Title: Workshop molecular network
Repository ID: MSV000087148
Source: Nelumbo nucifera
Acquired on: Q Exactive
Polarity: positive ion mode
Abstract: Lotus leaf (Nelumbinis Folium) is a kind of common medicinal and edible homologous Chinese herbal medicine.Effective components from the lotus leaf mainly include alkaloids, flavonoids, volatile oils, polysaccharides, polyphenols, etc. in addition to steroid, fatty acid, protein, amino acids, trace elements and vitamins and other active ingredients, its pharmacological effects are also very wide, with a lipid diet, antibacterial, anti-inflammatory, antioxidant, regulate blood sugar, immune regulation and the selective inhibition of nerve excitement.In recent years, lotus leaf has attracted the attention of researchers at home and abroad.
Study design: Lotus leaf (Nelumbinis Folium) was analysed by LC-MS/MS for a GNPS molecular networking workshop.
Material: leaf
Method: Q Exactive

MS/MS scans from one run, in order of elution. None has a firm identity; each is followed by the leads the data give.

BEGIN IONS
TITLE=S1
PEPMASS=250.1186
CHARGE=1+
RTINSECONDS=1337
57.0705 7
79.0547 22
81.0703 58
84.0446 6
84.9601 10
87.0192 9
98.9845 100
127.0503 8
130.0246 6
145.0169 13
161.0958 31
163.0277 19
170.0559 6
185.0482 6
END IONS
By mass alone: 170.0559 C6H8N3O3+, 127.0503 C5H7N2O2+, 84.0446 C4H6NO+, 81.0703 C6H9+, 79.0547 C6H7+.

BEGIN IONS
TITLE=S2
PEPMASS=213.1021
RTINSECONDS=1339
94.0654 100 C6H8N+ from *Nc1ccccc1
95.0686 9
99.0807 6
119.0603 70 C7H7N2+ loss of C6H6O
120.0638 6
128.9507 31
130.9581 5
131.9295 5
141.0004 6
146.9613 5
149.9606 5
195.0913 25 C13H11N2+ loss of H2O
196.0948 5
213.1017 18 precursor
END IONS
Likely 1,3-Diphenylurea, O=C(Nc1ccccc1)Nc1ccccc1 (C13H12N2O, [M+H]+). Likely class: Benzene and substituted derivatives.
Ranked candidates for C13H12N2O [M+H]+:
- 1,3-Diphenylurea, O=C(Nc1ccccc1)Nc1ccccc1: 73%
- none of these: 27%

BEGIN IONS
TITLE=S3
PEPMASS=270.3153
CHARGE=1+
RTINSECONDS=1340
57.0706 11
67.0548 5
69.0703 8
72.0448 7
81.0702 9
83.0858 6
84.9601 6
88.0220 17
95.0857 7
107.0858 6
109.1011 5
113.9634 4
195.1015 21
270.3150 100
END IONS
Tentative composition C18H40N+.

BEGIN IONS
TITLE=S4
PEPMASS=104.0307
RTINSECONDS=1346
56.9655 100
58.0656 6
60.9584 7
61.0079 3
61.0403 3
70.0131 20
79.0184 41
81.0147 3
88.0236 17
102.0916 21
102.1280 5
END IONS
Unknown.

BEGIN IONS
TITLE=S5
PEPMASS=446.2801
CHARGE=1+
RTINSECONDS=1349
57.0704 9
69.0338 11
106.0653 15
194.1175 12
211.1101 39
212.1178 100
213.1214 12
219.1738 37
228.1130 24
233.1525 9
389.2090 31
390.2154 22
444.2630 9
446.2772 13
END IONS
By mass alone: 106.0653 C7H8N+, 69.0338 C4H5O+.

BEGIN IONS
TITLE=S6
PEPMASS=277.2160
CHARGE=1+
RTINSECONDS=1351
57.0705 25 C4H9+
67.0548 40 C5H7+
79.0547 53 C6H7+
81.0703 57 C6H9+
93.0702 95 C7H9+
95.0858 55 C7H11+
107.0857 69 C8H11+
109.1013 31 C8H13+
121.1012 81 C9H13+
135.1167 92 C10H15+
149.0231 100
149.1323 39 C11H17+
219.1741 30 C15H23O+ loss of C3H6O
277.2154 34 precursor
END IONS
The ion is C18H29O2+. Likely class: Fatty Acyls.

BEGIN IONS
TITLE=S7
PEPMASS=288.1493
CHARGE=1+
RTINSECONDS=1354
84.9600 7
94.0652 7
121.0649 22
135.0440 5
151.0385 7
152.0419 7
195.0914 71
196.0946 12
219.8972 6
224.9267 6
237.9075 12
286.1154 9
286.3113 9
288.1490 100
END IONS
C19H18N3+; most likely C19H17N3 as [M+H]+. No structure assigned.

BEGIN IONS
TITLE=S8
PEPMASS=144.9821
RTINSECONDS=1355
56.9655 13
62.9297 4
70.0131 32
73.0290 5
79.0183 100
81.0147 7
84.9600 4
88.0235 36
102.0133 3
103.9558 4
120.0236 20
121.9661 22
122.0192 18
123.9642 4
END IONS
Unassigned.

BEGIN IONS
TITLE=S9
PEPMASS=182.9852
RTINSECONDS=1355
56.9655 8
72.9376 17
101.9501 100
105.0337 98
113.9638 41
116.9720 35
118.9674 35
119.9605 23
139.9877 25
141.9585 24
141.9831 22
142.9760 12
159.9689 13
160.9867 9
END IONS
Reads as inorganic or metal-containing ion.

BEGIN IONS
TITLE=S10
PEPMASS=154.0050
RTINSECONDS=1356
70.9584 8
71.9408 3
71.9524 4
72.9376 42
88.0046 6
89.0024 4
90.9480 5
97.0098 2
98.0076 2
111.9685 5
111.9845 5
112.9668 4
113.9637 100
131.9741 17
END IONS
Reads as inorganic or metal-containing ion.

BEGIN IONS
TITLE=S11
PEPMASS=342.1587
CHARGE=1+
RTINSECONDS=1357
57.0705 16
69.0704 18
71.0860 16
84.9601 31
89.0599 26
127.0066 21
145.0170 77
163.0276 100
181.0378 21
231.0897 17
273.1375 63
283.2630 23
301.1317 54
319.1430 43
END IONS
Reads as metal adduct ion.

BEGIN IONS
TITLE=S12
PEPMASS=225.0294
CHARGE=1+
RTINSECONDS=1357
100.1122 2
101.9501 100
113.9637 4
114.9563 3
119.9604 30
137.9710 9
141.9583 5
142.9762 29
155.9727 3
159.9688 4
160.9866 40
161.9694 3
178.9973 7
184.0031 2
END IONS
Reads as inorganic or metal-containing ion.

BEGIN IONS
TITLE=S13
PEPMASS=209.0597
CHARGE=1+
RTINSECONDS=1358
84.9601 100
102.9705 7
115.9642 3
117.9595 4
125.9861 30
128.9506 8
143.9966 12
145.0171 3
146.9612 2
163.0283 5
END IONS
Probably not a sample metabolite as such: calcium adduct ion, CaC8H13N2O2+.

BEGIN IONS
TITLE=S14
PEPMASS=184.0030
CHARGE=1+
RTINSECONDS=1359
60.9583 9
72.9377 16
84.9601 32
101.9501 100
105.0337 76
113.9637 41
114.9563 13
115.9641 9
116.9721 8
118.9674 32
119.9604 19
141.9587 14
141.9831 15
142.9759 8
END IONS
Reads as inorganic or metal-containing ion.

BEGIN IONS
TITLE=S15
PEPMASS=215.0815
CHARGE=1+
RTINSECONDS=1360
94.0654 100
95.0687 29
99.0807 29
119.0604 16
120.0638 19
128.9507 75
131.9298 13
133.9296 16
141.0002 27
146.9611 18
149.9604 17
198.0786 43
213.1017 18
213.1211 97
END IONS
Tentative composition C12H11N2O2+. Some main peaks are unassigned, so the spectrum may be mixed.

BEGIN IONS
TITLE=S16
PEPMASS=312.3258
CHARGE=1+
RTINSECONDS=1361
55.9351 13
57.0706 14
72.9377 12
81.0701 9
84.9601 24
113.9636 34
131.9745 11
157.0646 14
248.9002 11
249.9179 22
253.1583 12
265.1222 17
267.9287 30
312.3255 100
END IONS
Tentative composition C20H42NO+. This spectrum alone may not be enough to confirm it. Some main peaks are unassigned, so the spectrum may be mixed.

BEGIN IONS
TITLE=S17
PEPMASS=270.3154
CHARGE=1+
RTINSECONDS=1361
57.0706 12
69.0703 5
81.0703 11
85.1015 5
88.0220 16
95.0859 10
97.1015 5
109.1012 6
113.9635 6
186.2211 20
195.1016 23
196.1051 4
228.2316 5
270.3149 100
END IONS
Tentative composition C18H40N+.

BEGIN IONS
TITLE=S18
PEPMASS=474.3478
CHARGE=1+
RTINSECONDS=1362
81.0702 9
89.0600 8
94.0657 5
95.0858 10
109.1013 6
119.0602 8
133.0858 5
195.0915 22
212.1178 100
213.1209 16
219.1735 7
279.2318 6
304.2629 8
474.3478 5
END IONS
By mass alone: 133.0858 C6H13O3+, 119.0602 C7H7N2+, 109.1013 C8H13+, 95.0858 C7H11+, 94.0657 C6H8N+, 89.0600 C4H9O2+, 81.0702 C6H9+.

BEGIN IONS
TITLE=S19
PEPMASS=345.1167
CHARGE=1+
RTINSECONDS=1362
57.0705 4 C4H9+
81.0701 8 C6H9+
89.0602 18
93.0703 5 C7H9+
95.0855 4
133.0854 8
151.0322 100 C7H7N2S+
152.0355 6
195.0912 13 C13H11N2+
227.0633 20 C13H11N2S+
236.9022 4
252.0584 34 C14H10N3S+ loss of C6H7N
257.8994 6
345.1176 4 precursor
END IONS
C20H17N4S+; most likely C20H16N4S as [M+H]+. No structure assigned.

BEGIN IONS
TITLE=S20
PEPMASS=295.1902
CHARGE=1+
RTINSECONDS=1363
57.0706 58 C4H9+
69.0704 39 C5H9+
81.0703 43 C6H9+
85.0288 81 C4H5O2+
95.0860 31 C7H11+
101.0235 37 C4H5O3+
107.0857 33 C8H11+
157.0646 30 C11H9O+
214.9170 51
221.1164 54
232.9278 100
250.9378 40
253.1578 29
265.1213 52
END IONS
C17H27O4+; most likely C17H26O4 as [M+H]+. No structure assigned.

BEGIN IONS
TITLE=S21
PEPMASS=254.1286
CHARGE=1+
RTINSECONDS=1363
57.0706 35 C4H9+
81.0703 13 C6H9+
83.0859 11 C6H11+
94.0656 19 C6H8N+
98.9845 100
109.1012 12
118.0651 47 C8H8N+
119.0604 30 C7H7N2+
136.0755 17 C8H10NO+
162.0662 11 C8H8N3O+ loss of C7H8
195.0912 48 C13H11N2+ loss of C2H5NO
197.1167 14
212.1178 86 C13H14N3+ loss of C2H2O
213.1213 15
END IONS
C15H16N3O+; most likely C15H15N3O as [M+H]+. No structure assigned. Likely class: Benzene and substituted derivatives.
Ranked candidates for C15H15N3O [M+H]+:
- N-(N,N'-diphenylcarbamimidoyl)acetamide, CC(=O)NC(=Nc1ccccc1)Nc1ccccc1: 12%
- CC(=O)N(C(N)=Nc1ccccc1)c1ccccc1 (in silico): 4%
- none of these: 84%

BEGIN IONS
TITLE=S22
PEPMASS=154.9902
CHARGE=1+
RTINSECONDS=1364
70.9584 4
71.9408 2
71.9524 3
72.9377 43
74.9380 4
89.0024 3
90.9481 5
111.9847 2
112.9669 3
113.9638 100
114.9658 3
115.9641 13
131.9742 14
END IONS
Reads as inorganic or metal-containing ion.

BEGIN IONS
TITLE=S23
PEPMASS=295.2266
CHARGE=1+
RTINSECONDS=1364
57.0706 55 C4H9+
69.0704 34 C5H9+
81.0704 35 C6H9+
83.0860 28 C6H11+
85.0288 70 C4H5O2+
93.0702 28 C7H9+
157.0644 29
214.9169 51
221.1167 58
232.9274 100
250.9375 48
253.1585 28
256.2629 27
265.1219 47
END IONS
The ion is C18H31O3+.

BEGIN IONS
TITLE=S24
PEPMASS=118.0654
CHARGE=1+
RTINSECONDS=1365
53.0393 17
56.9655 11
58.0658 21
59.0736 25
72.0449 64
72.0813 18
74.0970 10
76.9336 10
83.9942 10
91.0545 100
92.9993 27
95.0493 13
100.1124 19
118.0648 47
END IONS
The ion is C8H8N+.

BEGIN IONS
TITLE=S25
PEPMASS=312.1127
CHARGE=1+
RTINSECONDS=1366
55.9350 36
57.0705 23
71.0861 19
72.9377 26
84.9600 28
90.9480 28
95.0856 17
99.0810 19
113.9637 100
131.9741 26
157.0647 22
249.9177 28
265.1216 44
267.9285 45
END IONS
Probably not a sample metabolite as such: iron adduct ion, FeC13H24N2O3+.

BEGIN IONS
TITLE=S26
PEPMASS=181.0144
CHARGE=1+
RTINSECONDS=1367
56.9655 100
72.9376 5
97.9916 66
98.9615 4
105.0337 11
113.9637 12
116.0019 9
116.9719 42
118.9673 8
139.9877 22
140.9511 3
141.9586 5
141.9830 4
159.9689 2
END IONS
Reads as inorganic or metal-containing ion.

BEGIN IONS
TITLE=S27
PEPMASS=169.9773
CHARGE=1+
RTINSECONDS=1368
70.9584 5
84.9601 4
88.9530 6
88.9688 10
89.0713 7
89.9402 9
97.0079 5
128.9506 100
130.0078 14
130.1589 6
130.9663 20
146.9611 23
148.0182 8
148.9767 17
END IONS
Reads as inorganic or metal-containing ion.

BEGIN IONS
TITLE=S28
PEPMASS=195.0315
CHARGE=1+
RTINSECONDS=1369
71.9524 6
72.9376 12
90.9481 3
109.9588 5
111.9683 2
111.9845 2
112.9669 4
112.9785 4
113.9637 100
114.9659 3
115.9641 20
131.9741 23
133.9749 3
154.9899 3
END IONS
Reads as inorganic or metal-containing ion.

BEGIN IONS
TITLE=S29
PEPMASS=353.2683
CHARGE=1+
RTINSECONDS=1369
67.0547 27 C5H7+
81.0704 57 C6H9+
93.0702 30 C7H9+
95.0858 58 C7H11+
107.0857 37 C8H11+
109.1012 29 C8H13+
121.1011 29 C9H13+
123.1168 27 C9H15+
135.1167 27 C10H15+
157.0646 63 C11H9O+
219.1739 27 C15H23O+
253.1583 100
261.2206 54 C18H29O+ loss of C3H8O3
267.9285 36
END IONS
The ion is C21H37O4+.
